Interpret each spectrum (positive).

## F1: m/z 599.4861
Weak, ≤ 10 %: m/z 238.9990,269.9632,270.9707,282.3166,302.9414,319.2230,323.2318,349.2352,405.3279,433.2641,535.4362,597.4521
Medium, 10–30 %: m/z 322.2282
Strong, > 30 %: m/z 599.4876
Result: Ion C33H68NaO7+, likely [M+Na]+ of C33H68O7; structure open. This ion alone may not settle the call. Estimated probability 0.88. Observed at 2316 s.

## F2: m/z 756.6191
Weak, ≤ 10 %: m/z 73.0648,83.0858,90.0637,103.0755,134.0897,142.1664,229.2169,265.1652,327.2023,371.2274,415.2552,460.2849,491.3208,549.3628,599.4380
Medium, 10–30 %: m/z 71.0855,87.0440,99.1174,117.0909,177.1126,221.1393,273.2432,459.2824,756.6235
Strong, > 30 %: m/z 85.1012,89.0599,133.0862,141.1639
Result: Ion formula probably C40H86NO11+. Estimated probability 0.74. Observed at 2153 s.
Annotated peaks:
- 756.6235 precursor
- 599.4380 C30H63O11+
- 459.2824 C20H43O11+
- 415.2552 C18H39O10+
- 371.2274 C16H35O9+
- 327.2023 C14H31O8+
- 273.2432 C16H33O3+
- 265.1652 C12H25O6+
- 229.2169 C14H29O2+
- 141.1639 C10H21+
- 117.0909 C6H13O2+
- 103.0755 C5H11O2+
- 99.1174 C7H15+
- 87.0440 C4H7O2+
- 85.1012 C6H13+
- 83.0858 C6H11+
- 73.0648 C4H9O+
- 71.0855 C5H11+
Possible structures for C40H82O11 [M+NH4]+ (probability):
- 0.30 CCCCCCCCCCOCCOCCOCCOCCOCCOCCOCCOCCOCCOCCOCCCCCCCCCC
- 0.07 CCCCCCCCCCCCCCCCCCCCOCCOCCOCCOCCOCCOCCOCCOCCOCCOCCO (in silico)
- 0.03 CCCCCCCCCCCCOCCOCCOCCOCCOCCOCCOCCOCCOCCOCCOCCCCCCCC
- 0.60 none of these

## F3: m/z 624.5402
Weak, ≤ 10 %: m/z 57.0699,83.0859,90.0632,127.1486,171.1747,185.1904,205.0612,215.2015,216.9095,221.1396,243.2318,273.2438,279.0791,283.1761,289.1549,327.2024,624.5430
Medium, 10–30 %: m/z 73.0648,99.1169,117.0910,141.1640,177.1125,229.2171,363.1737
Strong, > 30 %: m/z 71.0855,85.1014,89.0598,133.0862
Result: Tentatively CCCCCCCCCCOCCOCCOCCOCCOCCOCCOCCOCCCCCCCCCC or a related isomer (C34H70O8, [M+NH4]+). Estimated probability 0.52. Observed at 2211 s.
Annotated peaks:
- 624.5430 precursor
- 327.2024 C14H31O8+
- 283.1761 C12H27O7+
- 273.2438 C16H33O3+
- 243.2318 C15H31O2+
- 229.2171 C14H29O2+
- 215.2015 C13H27O2+
- 185.1904 C12H25O+
- 171.1747 C11H23O+
- 141.1640 C10H21+
- 127.1486 C9H19+
- 117.0910 C6H13O2+
- 99.1169 C7H15+
- 85.1014 C6H13+
- 83.0859 C6H11+
- 73.0648 C4H9O+
- 71.0855 C5H11+
- 57.0699 C4H9+
Possible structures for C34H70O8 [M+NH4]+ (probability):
- 0.42 CCCCCCCCCCOCCOCCOCCOCCOCCOCCOCCOCCCCCCCCCC
- 0.58 none of these

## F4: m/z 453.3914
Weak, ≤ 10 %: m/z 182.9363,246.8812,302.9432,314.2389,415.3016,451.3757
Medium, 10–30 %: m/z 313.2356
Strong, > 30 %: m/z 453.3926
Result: Ion formula probably C26H54NaO4+. Estimated probability 0.58. Observed at 2280 s.
Annotated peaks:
- 453.3926 precursor
- 313.2356 C16H34NaO4+
Possible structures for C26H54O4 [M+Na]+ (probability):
- 0.12 1-[2-[2-(2-decoxyethoxy)ethoxy]ethoxy]decane, CCCCCCCCCCOCCOCCOCCOCCCCCCCCCC
- 0.88 none of these

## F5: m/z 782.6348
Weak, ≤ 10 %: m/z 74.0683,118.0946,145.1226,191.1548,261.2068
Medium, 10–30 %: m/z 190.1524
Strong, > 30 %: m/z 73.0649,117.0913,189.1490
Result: Fragments with one fitting formula: 145.1226 C8H17O2+, 117.0913 C6H13O2+, 73.0649 C4H9O+. Observed at 2294 s.

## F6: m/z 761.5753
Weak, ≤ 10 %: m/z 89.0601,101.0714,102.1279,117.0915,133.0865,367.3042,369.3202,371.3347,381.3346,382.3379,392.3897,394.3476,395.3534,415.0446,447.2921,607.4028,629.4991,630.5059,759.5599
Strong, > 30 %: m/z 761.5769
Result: Fragments with one fitting formula: 133.0865 C6H13O3+, 117.0915 C6H13O2+, 102.1279 C6H16N+, 101.0714 C4H9N2O+, 89.0601 C4H9O2+. Observed at 2200 s.

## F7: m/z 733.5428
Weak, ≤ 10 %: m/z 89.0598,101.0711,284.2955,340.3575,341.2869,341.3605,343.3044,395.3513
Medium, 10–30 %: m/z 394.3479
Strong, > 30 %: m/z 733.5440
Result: Fragments with one fitting formula: 101.0711 C4H9N2O+, 89.0598 C4H9O2+. Observed at 2166 s.

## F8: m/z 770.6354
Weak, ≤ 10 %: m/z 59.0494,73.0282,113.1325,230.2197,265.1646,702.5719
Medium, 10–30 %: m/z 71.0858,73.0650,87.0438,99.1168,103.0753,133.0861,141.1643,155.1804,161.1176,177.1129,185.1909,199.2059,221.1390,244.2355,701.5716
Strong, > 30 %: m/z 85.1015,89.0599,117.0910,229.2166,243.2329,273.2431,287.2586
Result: Ion C41H88NO11+, likely [M+NH4]+ of C41H84O11; structure open. Estimated probability 0.75. Observed at 2309 s.
Annotated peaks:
- 287.2586 C17H35O3+
- 273.2431 C16H33O3+
- 265.1646 C12H25O6+
- 243.2329 C15H31O2+
- 229.2166 C14H29O2+
- 199.2059 C13H27O+
- 185.1909 C12H25O+
- 161.1176 C8H17O3+
- 155.1804 C11H23+
- 141.1643 C10H21+
- 117.0910 C6H13O2+
- 113.1325 C8H17+
- 103.0753 C5H11O2+
- 99.1168 C7H15+
- 87.0438 C4H7O2+
- 85.1015 C6H13+
- 73.0650 C4H9O+
- 73.0282 C3H5O2+
- 71.0858 C5H11+
- 59.0494 C3H7O+
Possible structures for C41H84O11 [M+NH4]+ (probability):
- 0.21 CCCCCCCCCCCCCCCCOCCOCCOCCOCCOCCOCCOCCOCCOCCOCCOCCCCC
- 0.10 CCCCCCCCCCCCCOCCOCCOCCOCCOCCOCCOCCOCCOCCOCCOCCCCCCCC
- 0.06 CCCCCCCCCCCCCCCOCCOCCOCCOCCOCCOCCOCCOCCOCCOCCOCCCCCC
- 0.04 CCCCCCCCCCCCCCCOCC(C)OCC(C)OCC(C)OCC(C)OCC(C)OCC(C)OCCOCCOCCOCCO
- 0.59 none of these

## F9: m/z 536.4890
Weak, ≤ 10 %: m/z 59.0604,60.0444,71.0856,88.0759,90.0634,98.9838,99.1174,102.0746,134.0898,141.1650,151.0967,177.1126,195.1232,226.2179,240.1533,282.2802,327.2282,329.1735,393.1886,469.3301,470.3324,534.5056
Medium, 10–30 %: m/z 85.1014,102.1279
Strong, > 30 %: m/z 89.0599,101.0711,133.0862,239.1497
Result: Fragments with one fitting formula: 133.0862 C6H13O3+, 102.1279 C6H16N+, 101.0711 C4H9N2O+, 89.0599 C4H9O2+, 85.1014 C6H13+, 71.0856 C5H11+. Often a marker: 133.0862 (polyethylene glycol unit), 89.0599 (polyethylene glycol unit); isomers are possible. Observed at 2236 s.

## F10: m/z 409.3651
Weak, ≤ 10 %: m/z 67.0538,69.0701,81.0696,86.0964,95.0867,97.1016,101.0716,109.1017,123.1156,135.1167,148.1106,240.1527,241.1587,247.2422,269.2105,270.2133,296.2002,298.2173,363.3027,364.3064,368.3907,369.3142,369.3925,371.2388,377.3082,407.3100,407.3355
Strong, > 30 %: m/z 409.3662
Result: Fragments with one fitting formula: 135.1167 C10H15+, 109.1017 C8H13+, 101.0716 C4H9N2O+, 97.1016 C7H13+, 86.0964 C5H12N+, 81.0696 C6H9+, 69.0701 C5H9+, 67.0538 C5H7+. Observed at 2319 s.

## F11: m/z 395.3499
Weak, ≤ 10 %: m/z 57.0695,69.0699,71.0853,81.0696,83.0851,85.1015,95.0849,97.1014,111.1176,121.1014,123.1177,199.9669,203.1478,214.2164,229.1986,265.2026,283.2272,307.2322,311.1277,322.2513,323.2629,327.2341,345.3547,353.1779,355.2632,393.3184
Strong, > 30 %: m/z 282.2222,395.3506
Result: Fragments with one fitting formula: 111.1176 C8H15+, 97.1014 C7H13+, 85.1015 C6H13+, 83.0851 C6H11+, 71.0853 C5H11+, 69.0699 C5H9+. Observed at 2308 s.

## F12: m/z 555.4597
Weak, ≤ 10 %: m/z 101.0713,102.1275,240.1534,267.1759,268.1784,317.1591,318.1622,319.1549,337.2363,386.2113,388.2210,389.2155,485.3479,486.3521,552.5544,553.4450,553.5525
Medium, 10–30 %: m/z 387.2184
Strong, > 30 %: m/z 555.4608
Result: Fragments with one fitting formula: 102.1275 C6H16N+, 101.0713 C4H9N2O+. Observed at 2338 s.

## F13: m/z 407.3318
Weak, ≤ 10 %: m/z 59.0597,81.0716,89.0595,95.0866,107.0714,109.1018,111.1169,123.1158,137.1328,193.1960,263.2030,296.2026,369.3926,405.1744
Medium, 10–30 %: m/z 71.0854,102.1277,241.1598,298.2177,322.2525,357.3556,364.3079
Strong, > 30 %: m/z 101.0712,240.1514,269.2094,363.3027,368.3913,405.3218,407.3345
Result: Fragments with one fitting formula: 137.1328 C10H17+, 111.1169 C8H15+, 109.1018 C8H13+, 102.1277 C6H16N+, 101.0712 C4H9N2O+, 89.0595 C4H9O2+, 71.0854 C5H11+. Observed at 2317 s.

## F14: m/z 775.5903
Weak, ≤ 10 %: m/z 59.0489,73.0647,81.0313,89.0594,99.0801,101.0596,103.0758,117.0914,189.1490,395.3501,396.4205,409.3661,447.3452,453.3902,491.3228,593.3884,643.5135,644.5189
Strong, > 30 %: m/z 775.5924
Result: Ion formula probably C41H84NaO11+. This ion alone may not settle the call. Estimated probability 0.73. Observed at 2308 s.
Annotated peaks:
- 775.5924 precursor
- 643.5135 C35H72NaO8+
- 593.3884 C28H58NaO11+
- 409.3661 C24H50NaO3+
- 395.3501 C23H48NaO3+
- 189.1490 C10H21O3+
- 117.0914 C6H13O2+
- 103.0758 C5H11O2+
- 101.0596 C5H9O2+
- 99.0801 C6H11O+
- 81.0313 C3H6NaO+
- 73.0647 C4H9O+
- 59.0489 C3H7O+

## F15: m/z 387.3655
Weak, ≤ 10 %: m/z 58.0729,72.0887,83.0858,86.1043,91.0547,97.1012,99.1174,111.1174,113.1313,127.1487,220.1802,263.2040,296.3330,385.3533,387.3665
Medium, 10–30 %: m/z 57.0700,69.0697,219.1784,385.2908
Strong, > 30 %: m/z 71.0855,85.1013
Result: Ion C24H51OS+, likely [M+H]+ of C24H50OS; structure open. Estimated probability 0.83. Observed at 2385 s.
Annotated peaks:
- 387.3665 precursor
- 219.1784 C12H27OS+
- 99.1174 C7H15+
- 97.1012 C7H13+
- 85.1013 C6H13+
- 83.0858 C6H11+
- 71.0855 C5H11+
- 69.0697 C5H9+
- 57.0700 C4H9+
Possible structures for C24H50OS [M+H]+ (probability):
- 0.30 1-dodecylsulfinyldodecane, CCCCCCCCCCCCS(=O)CCCCCCCCCCCC
- 0.06 5-dodecan-5-ylsulfinyldodecane, CCCCCCCC(CCCC)S(=O)C(CCCC)CCCCCCC
- 0.64 none of these

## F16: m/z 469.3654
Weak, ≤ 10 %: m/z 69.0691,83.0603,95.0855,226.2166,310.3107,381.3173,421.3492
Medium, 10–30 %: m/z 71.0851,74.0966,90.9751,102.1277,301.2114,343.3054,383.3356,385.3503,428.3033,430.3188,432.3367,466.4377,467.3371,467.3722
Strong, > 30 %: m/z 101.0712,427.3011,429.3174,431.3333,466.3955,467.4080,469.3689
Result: Fragments with one fitting formula: 102.1277 C6H16N+, 101.0712 C4H9N2O+, 95.0855 C7H11+, 83.0603 C4H7N2+, 74.0966 C4H12N+, 71.0851 C5H11+. Observed at 2299 s.

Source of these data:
Instrument: maXis
Preparation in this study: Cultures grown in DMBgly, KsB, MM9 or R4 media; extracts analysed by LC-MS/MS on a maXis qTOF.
Sample metadata: run type: medium control; medium: DMBgly
Title: Dataset Creation from GNPS Molcular Networking - Pseudomonas, streptomycetes, and Nocardia spp.
MassIVE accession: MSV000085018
